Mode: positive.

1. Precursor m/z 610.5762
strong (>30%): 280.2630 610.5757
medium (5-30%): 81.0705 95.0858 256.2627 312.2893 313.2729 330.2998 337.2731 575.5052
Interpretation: Best ion formula, uncertain: C38H76NO4+. tR 937 s.

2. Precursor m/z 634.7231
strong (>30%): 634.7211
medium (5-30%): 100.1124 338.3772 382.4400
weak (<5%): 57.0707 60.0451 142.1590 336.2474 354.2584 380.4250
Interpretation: Tentatively dibutyl(dioctadecyl)azanium, CCCCCCCCCCCCCCCCCC[N+](CCCC)(CCCC)CCCCCCCCCCCCCCCCCC or a related isomer (C44H92N, [M]+). tR 938 s.

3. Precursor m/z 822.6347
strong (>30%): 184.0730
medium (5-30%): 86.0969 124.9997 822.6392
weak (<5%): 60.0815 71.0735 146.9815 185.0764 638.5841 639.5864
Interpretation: Likely the lipid PC O-40:5 (C48H88NO7P, [M+H]+). tR 938 s.
Peak assignments: 86.0969 C5H12N+; 124.9997 C2H6O4P+; 184.0730 C5H15NO4P+; 822.6392 precursor

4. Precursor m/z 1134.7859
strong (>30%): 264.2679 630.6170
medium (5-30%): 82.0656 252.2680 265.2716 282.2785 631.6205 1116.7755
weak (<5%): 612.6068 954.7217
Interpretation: Ion formula C60H112NO18+; adduct and structure open. tR 938 s.

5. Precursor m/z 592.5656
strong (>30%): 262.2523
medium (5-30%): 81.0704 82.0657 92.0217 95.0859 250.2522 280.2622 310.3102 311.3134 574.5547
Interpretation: Ion formula C38H74NO3+; adduct and structure open. This scan alone may not settle the call. tR 939 s.

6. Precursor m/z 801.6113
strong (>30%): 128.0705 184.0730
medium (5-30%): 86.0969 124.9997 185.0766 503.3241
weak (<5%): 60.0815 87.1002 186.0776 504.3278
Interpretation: Best ion formula, uncertain: C44H86N2O8P+. This ion alone may not settle the call. tR 939 s.
Peak assignments: 86.0969 C5H12N+; 124.9997 C2H6O4P+; 128.0705 C6H10NO2+; 184.0730 C5H15NO4P+; 503.3241 C25H48N2O6P+

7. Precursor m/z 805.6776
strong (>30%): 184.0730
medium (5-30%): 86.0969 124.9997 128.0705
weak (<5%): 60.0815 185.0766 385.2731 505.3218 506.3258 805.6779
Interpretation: Best ion formula, uncertain: C45H94N2O7P+. tR 939 s.
Peak assignments: 86.0969 C5H12N+; 124.9997 C2H6O4P+; 128.0705 C6H10NO2+; 184.0730 C5H15NO4P+; 385.2731 C18H42O6P+; 805.6779 precursor

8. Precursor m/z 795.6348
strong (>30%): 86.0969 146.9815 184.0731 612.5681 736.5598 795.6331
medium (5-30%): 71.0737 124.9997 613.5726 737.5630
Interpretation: Ion formula C44H89N2NaO6P+; adduct and structure open. tR 940 s.
Peak assignments: 86.0969 C5H12N+; 146.9815 C2H5NaO4P+; 795.6331 precursor

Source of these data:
Species: Homo sapiens
Instrument: Q-Exactive MS
Study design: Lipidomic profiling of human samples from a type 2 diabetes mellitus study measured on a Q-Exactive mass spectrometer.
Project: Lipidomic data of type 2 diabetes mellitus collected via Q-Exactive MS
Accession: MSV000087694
